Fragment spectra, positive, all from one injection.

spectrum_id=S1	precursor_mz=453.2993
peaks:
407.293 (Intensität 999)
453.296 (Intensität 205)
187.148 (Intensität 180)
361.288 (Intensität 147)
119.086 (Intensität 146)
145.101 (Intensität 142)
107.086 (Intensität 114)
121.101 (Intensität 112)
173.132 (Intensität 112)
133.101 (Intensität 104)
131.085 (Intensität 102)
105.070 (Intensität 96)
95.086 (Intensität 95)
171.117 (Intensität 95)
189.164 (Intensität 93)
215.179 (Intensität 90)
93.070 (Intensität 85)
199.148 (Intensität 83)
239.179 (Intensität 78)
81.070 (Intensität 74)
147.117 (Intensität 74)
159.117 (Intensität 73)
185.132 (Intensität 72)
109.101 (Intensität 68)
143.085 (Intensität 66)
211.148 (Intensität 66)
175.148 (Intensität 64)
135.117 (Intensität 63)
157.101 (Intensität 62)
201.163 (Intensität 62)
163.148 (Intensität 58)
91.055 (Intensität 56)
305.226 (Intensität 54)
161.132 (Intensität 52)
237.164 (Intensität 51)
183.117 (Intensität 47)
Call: The ion is C29H41O4+. Confidence 1.00. Collision energy 27.5.
Peak assignments: 81.070: C6H9+; 91.055: C7H7+; 93.070: C7H9+; 95.086: C7H11+; 105.070: C8H9+; 107.086: C8H11+; 109.101: C8H13+; 119.086: C9H11+; 121.101: C9H13+; 131.085: C10H11+; 133.101: C10H13+; 135.117: C10H15+; 143.085: C11H11+; 145.101: C11H13+; 147.117: C11H15+; 157.101: C12H13+; 159.117: C12H15+; 161.132: C12H17+; 163.148: C12H19+; 171.117: C13H15+; 173.132: C13H17+; 175.148: C13H19+; 183.117: C14H15+; 185.132: C14H17+; 187.148: C14H19+; 189.164: C14H21+; 199.148: C15H19+; 201.163: C15H21+; 211.148: C16H19+; 215.179: C16H23+; 237.164: C18H21+; 239.179: C18H23+; 305.226: C23H29+; 361.288: C27H37+ (loss of C2H4O4); 453.296: precursor

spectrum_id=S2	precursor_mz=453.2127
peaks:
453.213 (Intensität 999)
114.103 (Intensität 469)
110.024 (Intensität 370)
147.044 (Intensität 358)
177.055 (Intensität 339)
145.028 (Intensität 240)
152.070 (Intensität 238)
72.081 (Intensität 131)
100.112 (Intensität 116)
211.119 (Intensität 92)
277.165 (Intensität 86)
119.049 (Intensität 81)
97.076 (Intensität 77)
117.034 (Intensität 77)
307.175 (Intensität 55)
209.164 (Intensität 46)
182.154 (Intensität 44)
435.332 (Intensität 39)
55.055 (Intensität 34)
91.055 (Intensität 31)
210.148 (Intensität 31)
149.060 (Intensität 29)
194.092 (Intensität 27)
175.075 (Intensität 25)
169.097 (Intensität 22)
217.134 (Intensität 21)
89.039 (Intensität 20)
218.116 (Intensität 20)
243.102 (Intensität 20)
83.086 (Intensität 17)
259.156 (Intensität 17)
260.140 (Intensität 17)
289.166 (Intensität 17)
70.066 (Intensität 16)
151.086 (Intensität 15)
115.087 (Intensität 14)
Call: Ion C24H29N4O5+, likely [M+H]+ of C24H28N4O5; structure open. Confidence 0.78. Collision energy 27.5.
Peak assignments: 55.055: C4H7+; 72.081: C4H10N+; 89.039: C7H5+; 91.055: C7H7+; 97.076: C5H9N2+; 100.112: C6H14N+; 110.024: C5H4NO2+; 114.103: C5H12N3+; 117.034: C8H5O+; 119.049: C8H7O+; 145.028: C9H5O2+; 147.044: C9H7O2+; 149.060: C9H9O2+; 152.070: C8H10NO2+; 169.097: C8H13N2O2+; 175.075: C11H11O2+; 177.055: C10H9O3+; 182.154: C11H20NO+; 194.092: C9H12N3O2+; 209.164: C12H21N2O+; 210.148: C12H20NO2+; 211.119: C9H15N4O2+; 217.134: C13H17N2O+; 243.102: C15H15O3+; 277.165: C14H21N4O2+; 453.213: precursor

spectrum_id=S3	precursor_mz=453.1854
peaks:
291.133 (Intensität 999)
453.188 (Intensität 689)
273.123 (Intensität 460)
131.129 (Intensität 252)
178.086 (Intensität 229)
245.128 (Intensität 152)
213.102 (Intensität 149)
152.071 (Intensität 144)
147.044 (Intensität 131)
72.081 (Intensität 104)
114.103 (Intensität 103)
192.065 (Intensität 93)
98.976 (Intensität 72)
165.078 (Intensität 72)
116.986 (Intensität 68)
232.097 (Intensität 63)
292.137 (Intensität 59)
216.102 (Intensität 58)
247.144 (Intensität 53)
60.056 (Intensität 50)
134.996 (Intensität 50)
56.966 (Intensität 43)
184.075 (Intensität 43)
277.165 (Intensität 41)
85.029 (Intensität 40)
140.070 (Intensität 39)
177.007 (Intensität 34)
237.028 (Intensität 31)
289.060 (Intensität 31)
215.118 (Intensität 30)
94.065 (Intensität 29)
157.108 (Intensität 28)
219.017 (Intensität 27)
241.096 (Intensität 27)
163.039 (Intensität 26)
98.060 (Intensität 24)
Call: Mass differences fit C6H10O5 to 291.133, C6H12O6 to 273.123. Small ions: 152.071 C8H10NO2+, 131.129 C5H15N4+, 114.103 C5H12N3+. Collision energy 27.5.

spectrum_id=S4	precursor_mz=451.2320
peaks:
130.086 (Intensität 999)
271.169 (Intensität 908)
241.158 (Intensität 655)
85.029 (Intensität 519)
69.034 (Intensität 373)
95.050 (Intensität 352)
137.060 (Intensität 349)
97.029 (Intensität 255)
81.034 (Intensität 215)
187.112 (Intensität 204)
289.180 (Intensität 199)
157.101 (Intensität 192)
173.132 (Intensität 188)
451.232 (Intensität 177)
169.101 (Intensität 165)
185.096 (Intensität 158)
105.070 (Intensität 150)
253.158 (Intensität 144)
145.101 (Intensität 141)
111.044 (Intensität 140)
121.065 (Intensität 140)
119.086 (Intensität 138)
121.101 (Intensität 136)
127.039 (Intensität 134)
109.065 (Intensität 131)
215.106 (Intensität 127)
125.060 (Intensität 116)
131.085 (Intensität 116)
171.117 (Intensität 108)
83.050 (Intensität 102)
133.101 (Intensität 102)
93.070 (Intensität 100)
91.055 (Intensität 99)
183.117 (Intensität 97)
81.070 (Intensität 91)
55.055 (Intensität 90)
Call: The ion is C24H35O8+. Confidence 0.98. Collision energy 27.5.
Peak assignments: 55.055: C4H7+; 69.034: C4H5O+; 81.034: C5H5O+; 81.070: C6H9+; 83.050: C5H7O+; 85.029: C4H5O2+; 91.055: C7H7+; 93.070: C7H9+; 95.050: C6H7O+; 97.029: C5H5O2+; 105.070: C8H9+; 109.065: C7H9O+; 111.044: C6H7O2+; 119.086: C9H11+; 121.065: C8H9O+; 121.101: C9H13+; 125.060: C7H9O2+; 127.039: C6H7O3+; 131.085: C10H11+; 133.101: C10H13+; 137.060: C8H9O2+; 145.101: C11H13+; 157.101: C12H13+; 169.101: C13H13+; 171.117: C13H15+; 173.132: C13H17+; 183.117: C14H15+; 185.096: C13H13O+; 187.112: C13H15O+; 215.106: C14H15O2+; 241.158: C17H21O+; 253.158: C18H21O+; 271.169: C18H23O2+; 289.180: C18H25O3+; 451.232: precursor

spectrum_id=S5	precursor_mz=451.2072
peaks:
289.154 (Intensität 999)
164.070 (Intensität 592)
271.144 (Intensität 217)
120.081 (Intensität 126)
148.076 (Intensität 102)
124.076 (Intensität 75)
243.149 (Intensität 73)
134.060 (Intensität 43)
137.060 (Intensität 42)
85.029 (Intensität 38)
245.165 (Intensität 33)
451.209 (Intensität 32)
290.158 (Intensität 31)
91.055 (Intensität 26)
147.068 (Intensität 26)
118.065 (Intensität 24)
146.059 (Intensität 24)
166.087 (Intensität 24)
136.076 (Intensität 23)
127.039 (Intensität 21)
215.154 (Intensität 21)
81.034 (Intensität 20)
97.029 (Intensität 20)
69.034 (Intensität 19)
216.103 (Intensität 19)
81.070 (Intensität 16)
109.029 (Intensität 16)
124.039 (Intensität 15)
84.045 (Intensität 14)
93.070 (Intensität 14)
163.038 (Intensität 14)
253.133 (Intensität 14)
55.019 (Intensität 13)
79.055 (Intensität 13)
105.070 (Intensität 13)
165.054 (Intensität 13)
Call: Tentative composition C22H31N2O8+. Confidence 0.81. Collision energy 27.5.
Peak assignments: 120.081: C8H10N+; 124.076: C7H10NO+; 134.060: C8H8NO+; 137.060: C8H9O2+; 148.076: C9H10NO+; 164.070: C9H10NO2+; 243.149: C15H19N2O+; 271.144: C16H19N2O2+; 289.154: C16H21N2O3+; 451.209: precursor

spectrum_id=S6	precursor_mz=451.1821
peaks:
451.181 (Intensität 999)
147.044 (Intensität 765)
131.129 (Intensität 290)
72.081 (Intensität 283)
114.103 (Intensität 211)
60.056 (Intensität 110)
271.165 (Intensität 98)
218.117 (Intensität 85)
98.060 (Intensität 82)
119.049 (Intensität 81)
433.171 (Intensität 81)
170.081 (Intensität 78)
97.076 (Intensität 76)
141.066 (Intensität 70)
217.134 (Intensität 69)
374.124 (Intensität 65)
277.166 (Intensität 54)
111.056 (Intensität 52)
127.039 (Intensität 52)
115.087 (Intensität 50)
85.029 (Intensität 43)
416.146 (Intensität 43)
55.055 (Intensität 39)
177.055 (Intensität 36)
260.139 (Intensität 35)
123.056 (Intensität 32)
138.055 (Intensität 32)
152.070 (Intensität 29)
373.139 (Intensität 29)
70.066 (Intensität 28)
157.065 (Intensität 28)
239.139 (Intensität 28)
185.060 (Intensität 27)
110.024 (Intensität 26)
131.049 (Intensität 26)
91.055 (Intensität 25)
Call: Tentative composition C20H27N4O8+. Confidence 0.59. Collision energy 27.5.
Peak assignments: 55.055: C4H7+; 72.081: C4H10N+; 85.029: C4H5O2+; 97.076: C5H9N2+; 98.060: C5H8NO+; 111.056: C5H7N2O+; 114.103: C5H12N3+; 115.087: C5H11N2O+; 119.049: C8H7O+; 123.056: C6H7N2O+; 127.039: C6H7O3+; 131.129: C5H15N4+; 138.055: C7H8NO2+; 141.066: C6H9N2O2+; 147.044: C9H7O2+; 170.081: C8H12NO3+; 177.055: C10H9O3+; 217.134: C13H17N2O+; 218.117: C13H16NO2+; 260.139: C14H18N3O2+; 271.165: C13H23N2O4+; 277.166: C14H21N4O2+; 374.124: C19H20NO7+ (loss of CH7N3O); 416.146: C20H22N3O7+ (loss of H2O + NH3); 433.171: C20H25N4O7+ (loss of H2O); 451.181: precursor

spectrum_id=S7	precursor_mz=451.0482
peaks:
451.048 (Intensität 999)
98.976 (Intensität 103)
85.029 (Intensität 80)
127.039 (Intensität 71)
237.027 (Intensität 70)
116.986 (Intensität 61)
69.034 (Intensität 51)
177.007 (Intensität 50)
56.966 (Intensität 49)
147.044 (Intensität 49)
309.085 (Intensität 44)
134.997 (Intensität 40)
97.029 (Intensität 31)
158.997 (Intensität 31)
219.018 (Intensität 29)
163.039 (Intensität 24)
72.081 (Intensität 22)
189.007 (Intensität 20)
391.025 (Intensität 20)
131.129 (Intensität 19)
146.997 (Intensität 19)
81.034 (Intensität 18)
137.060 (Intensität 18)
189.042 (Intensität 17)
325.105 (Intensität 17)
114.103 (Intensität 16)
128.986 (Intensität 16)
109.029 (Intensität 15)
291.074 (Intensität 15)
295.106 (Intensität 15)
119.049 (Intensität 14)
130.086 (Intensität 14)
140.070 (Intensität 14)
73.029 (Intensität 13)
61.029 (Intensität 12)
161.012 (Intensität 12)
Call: Small ions: 131.129 C5H15N4+, 130.086 C6H12NO2+, 127.039 C6H7O3+, 114.103 C5H12N3+, 109.029 C6H5O2+, 97.029 C5H5O2+, 85.029 C4H5O2+, 81.034 C5H5O+, 72.081 C4H10N+. Collision energy 27.5.

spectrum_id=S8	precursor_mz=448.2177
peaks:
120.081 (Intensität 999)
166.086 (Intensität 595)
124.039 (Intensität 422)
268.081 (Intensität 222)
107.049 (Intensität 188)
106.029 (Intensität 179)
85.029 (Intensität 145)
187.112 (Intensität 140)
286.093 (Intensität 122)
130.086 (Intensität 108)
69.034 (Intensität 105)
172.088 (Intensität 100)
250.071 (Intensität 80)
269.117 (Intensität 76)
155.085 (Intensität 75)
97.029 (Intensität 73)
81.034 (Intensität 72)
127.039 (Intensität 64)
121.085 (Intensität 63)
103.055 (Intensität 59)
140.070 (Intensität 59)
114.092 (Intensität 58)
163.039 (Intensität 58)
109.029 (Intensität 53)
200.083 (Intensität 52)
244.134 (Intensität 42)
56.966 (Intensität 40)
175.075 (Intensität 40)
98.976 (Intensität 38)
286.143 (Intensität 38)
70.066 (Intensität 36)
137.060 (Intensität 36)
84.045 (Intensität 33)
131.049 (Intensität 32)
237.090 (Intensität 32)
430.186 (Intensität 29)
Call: Small ions: 155.085 C12H11+, 130.086 C6H12NO2+, 127.039 C6H7O3+, 124.039 C6H6NO2+, 120.081 C8H10N+, 114.092 C6H12NO+, 109.029 C6H5O2+, 107.049 C7H7O+, 103.055 C8H7+, 97.029 C5H5O2+, 85.029 C4H5O2+, 81.034 C5H5O+. Collision energy 27.5.

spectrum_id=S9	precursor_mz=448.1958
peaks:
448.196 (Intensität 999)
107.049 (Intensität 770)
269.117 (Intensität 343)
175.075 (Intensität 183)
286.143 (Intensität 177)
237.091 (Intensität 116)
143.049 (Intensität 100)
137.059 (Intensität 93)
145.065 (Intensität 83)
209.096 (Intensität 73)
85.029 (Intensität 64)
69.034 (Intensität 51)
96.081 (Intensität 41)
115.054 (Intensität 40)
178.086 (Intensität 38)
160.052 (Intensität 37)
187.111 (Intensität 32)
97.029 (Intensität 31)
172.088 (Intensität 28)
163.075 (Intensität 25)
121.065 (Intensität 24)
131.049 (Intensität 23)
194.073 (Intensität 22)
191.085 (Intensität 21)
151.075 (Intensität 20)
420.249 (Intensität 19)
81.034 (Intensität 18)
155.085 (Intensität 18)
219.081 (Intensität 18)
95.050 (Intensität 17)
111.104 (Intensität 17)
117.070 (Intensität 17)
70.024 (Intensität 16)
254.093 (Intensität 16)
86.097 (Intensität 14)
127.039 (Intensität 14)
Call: Tentatively COc1cc2c(cc1O)C(Cc1ccc(OC3OC(CO)C(O)C(O)C3O)cc1)NCC2 or a related isomer (C23H29NO8, [M+H]+). Likely class: Isoquinolines and derivatives. Confidence 0.52. Collision energy 27.5.
Candidates for C23H29NO8 [M+H]+, with the chance of each: 0.18 COc1cc2c(cc1O)C(Cc1ccc(OC3OC(CO)C(O)C(O)C3O)cc1)NCC2; 0.82 none of these
Peak assignments: 69.034: C4H5O+; 85.029: C4H5O2+; 96.081: C6H10N+; 97.029: C5H5O2+; 107.049: C7H7O+; 115.054: C9H7+; 137.059: C8H9O2+; 143.049: C10H7O+; 145.065: C10H9O+; 175.075: C11H11O2+; 178.086: C10H12NO2+; 209.096: C15H13O+; 237.091: C16H13O2+; 269.117: C17H17O3+; 286.143: C17H20NO3+; 448.196: precursor

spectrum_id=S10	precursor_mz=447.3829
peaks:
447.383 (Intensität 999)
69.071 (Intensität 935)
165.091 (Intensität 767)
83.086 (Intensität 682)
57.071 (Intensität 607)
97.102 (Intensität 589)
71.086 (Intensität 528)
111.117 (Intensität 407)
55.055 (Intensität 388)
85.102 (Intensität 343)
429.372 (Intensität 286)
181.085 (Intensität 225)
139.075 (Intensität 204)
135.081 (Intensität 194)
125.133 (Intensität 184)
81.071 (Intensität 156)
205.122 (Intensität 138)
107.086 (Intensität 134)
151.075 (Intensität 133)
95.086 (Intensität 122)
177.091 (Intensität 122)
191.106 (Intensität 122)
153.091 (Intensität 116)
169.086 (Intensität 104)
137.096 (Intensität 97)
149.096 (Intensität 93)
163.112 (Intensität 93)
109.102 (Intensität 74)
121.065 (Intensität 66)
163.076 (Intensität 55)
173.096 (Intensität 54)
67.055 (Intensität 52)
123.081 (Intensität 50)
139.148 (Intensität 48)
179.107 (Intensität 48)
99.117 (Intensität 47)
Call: Ion C29H51O3+, likely [M+H]+ of C29H50O3; structure open. Likely class: Prenol lipids. Confidence 0.72. Collision energy 27.5.
Candidates for C29H50O3 [M+H]+, with the chance of each: 0.30 Tocopherylquinone, CC1=C(C)C(=O)C(CCC(C)(O)CCCC(C)CCCC(C)CCCC(C)C)=C(C)C1=O; 0.16 Cc1c(O)c(C)c2c(c1CO)OC(C)(CCCC(C)CCCC(C)CCCC(C)C)CC2; 0.10 CC1=C(C)C2(O)OC(C)(CCCC(C)CCCC(C)CCCC(C)C)CCC2=C(C)C1=O; 0.07 CC1=C(C)C2=C(CCC(C)(CCCC(C)CCCC(C)CCCC(C)C)O2)C(C)(O)C1=O; 0.06 Cc1c(C)c2c(c(C)c1OO)CCC(C)(CCCC(C)CCCC(C)CCCC(C)C)O2; 0.31 none of these
Peak assignments: 55.055: C4H7+; 57.071: C4H9+; 67.055: C5H7+; 69.071: C5H9+; 71.086: C5H11+; 81.071: C6H9+; 83.086: C6H11+; 85.102: C6H13+; 95.086: C7H11+; 97.102: C7H13+; 99.117: C7H15+; 107.086: C8H11+; 109.102: C8H13+; 111.117: C8H15+; 121.065: C8H9O+; 123.081: C8H11O+; 125.133: C9H17+; 135.081: C9H11O+; 137.096: C9H13O+; 139.075: C8H11O2+; 139.148: C10H19+; 149.096: C10H13O+; 151.075: C9H11O2+; 153.091: C9H13O2+; 163.076: C10H11O2+; 163.112: C11H15O+; 165.091: C10H13O2+; 169.086: C9H13O3+; 173.096: C12H13O+; 177.091: C11H13O2+; 179.107: C11H15O2+; 181.085: C10H13O3+; 191.106: C12H15O2+; 205.122: C13H17O2+; 429.372: C29H49O2+ (loss of H2O); 447.383: precursor

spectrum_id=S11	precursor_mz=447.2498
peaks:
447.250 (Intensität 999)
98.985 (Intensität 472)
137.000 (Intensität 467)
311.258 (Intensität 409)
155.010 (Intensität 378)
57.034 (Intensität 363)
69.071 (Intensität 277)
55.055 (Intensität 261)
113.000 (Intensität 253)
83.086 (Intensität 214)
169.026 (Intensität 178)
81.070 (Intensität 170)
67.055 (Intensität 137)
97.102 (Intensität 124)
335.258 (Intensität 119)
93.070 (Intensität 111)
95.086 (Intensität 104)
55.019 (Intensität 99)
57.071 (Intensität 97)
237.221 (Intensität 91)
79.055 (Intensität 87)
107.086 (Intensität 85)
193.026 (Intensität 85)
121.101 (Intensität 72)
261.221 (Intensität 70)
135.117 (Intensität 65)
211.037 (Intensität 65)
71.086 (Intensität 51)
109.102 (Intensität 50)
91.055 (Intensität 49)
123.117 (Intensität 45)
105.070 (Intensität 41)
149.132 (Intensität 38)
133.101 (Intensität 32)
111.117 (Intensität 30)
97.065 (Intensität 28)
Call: Formula candidates: C22H40O7P+ (score 0.30, explains 71%). Small ions: 149.132 C11H17+, 135.117 C10H15+, 123.117 C9H15+, 121.101 C9H13+, 111.117 C8H15+, 109.102 C8H13+, 107.086 C8H11+, 105.070 C8H9+, 97.102 C7H13+, 97.065 C6H9O+, 95.086 C7H11+, 93.070 C7H9+, 83.086 C6H11+, 81.070 C6H9+, 79.055 C6H7+. Collision energy 27.5.

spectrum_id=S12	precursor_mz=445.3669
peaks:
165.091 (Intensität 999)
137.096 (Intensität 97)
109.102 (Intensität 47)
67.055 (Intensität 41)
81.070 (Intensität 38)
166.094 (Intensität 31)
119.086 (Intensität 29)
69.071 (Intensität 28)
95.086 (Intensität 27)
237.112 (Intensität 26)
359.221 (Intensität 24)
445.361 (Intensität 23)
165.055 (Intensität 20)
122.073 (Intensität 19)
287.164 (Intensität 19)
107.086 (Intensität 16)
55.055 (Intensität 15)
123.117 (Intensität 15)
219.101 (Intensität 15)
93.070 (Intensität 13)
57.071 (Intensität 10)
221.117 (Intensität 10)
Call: Ion C29H49O3+, likely [M+H]+ of C29H48O3; structure open. Likely class: Prenol lipids. Confidence 0.89. Collision energy 27.5.
Candidates for C29H48O3 [M+H]+, with the chance of each: 0.09 Cc1c(C)c2c(c(C)c1O)CCC(C)(CCCC(C)CCCC(C)CCCC(C)C=O)O2 (in silico); 0.04 Cc1c(C)c2c(c(C)c1O)CCC(C)(CCCC(C)CCCC(C)CCCC1(C)CO1)O2 (in silico); 0.03 Cc1c(C)c2c(c(C)c1O)CC(=O)C(C)(CCCC(C)CCCC(C)CCCC(C)C)O2; 0.84 none of these
Peak assignments: 67.055: C5H7+; 109.102: C8H13+; 137.096: C9H13O+; 165.091: C10H13O2+

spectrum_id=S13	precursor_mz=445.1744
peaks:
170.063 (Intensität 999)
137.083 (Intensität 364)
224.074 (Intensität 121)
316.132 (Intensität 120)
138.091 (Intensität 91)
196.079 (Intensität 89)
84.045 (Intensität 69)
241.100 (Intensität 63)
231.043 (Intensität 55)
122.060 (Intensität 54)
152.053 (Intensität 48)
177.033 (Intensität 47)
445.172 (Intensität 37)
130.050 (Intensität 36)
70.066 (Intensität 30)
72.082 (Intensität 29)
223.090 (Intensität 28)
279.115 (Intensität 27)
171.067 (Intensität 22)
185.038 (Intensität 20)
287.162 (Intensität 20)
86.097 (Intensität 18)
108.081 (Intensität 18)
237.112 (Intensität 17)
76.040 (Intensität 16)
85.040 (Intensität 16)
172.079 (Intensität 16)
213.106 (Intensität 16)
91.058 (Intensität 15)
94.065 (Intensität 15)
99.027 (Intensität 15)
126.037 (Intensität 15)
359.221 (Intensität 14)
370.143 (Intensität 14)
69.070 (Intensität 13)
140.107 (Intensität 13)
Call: Ion C18H29N4O7S+, likely [M+H]+ of C18H28N4O7S; structure open. Confidence 0.77. Collision energy 27.5.
Candidates for C18H28N4O7S [M+H]+, with the chance of each: 0.20 NC(CCC(=O)NC(CSC1CCN2CC=C(CO)C12)C(=O)NCC(=O)O)C(=O)O; 0.80 none of these
Peak assignments: 84.045: C4H6NO+; 122.060: C7H8NO+; 137.083: C8H11NO+•; 138.091: C8H12NO+; 152.053: C8H10NS+; 170.063: C8H12NOS+; 177.033: C5H9N2O3S+; 196.079: C10H14NOS+; 224.074: C11H14NO2S+; 231.043: C8H11N2O4S+; 241.100: C11H17N2O2S+; 316.132: C13H22N3O4S+; 445.172: precursor

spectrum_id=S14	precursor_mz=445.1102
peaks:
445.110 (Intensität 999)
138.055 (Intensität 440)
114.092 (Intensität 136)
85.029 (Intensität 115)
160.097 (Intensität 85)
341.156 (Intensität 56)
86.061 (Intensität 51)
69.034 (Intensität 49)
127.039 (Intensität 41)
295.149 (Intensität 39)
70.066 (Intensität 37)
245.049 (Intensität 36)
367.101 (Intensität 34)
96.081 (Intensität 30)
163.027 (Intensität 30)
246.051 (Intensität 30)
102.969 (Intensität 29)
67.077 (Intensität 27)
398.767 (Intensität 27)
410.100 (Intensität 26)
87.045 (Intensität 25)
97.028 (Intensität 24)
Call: Small ions: 160.097 C7H14NO3+, 138.055 C7H8NO2+, 127.039 C6H7O3+, 114.092 C6H12NO+, 97.028 C5H5O2+, 96.081 C6H10N+, 87.045 C4H7O2+, 86.061 C4H8NO+, 85.029 C4H5O2+. Collision energy 27.5.

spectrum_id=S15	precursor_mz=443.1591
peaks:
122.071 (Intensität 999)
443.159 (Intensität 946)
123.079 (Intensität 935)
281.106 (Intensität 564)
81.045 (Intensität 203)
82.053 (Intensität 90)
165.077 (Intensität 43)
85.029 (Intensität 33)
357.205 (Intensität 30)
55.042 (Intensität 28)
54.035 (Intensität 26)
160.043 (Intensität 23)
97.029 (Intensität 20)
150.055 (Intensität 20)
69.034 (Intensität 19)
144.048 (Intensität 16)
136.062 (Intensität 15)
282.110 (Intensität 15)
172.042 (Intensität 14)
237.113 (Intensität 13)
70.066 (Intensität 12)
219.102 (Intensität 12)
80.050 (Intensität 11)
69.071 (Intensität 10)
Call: Tentative composition C18H27N4O7S+. Confidence 0.67. Collision energy 27.5.
Candidates for C18H26N4O7S [M+H]+, with the chance of each: 0.17 Cc1ncc(Cn2c(C)c(CCOC3OC(CO)C(O)C(O)C3O)sc2=O)c(N)n1 (in silico); 0.83 none of these
Peak assignments: 81.045: C4H5N2+; 122.071: C6H8N3+; 123.079: C6H9N3+•; 281.106: C12H17N4O2S+; 443.159: precursor

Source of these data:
Species named by the depositors: Ziziphus jujuba
MS platform: Q Exactive
Dataset: Reference metabolome of Ziziphus jujuba, several tissues, redundant spectra removed
